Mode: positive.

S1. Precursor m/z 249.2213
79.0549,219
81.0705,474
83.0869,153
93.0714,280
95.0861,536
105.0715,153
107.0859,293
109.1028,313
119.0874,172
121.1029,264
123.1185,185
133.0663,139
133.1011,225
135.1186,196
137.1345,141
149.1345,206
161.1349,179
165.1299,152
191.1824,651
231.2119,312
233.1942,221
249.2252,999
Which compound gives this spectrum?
Neutral losses: H2O to 231.2119. Fragments with one fitting formula: 133.1011 C10H13+, 107.0859 C8H11+, 95.0861 C7H11+, 81.0705 C6H9+, 79.0549 C6H7+. Observed at 5.3 min.

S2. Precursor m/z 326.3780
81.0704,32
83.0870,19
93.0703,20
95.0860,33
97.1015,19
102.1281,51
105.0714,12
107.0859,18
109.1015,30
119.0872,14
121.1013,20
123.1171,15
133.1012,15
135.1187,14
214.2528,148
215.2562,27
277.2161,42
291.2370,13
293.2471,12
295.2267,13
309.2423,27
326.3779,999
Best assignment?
The ion is C22H48N+. This scan alone may not settle the call. Observed at 5.3 min.

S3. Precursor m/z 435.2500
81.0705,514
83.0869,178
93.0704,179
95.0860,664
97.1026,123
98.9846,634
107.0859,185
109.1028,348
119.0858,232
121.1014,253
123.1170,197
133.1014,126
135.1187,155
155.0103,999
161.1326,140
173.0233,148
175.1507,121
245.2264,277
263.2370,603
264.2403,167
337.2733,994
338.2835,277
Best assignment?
Tentatively the lipid LPA 18:2 (C21H39O7P, [M+H]+). Observed at 5.3 min.
Peak assignments: 81.0705 = C6H9+; 93.0704 = C7H9+; 95.0860 = C7H11+; 98.9846 = H4O4P+; 107.0859 = C8H11+; 119.0858 = C9H11+; 121.1014 = C9H13+; 123.1170 = C9H15+; 133.1014 = C10H13+; 155.0103 = C3H8O5P+; 161.1326 = C12H17+; 245.2264 = C18H29+; 263.2370 = C18H31O+; 337.2733 = C21H37O3+ (loss of H3PO4)

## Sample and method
Species: Zea mays
Mass spectrometer: Q-Exactive
Sample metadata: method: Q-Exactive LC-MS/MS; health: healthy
Dataset: 3D-Maize I
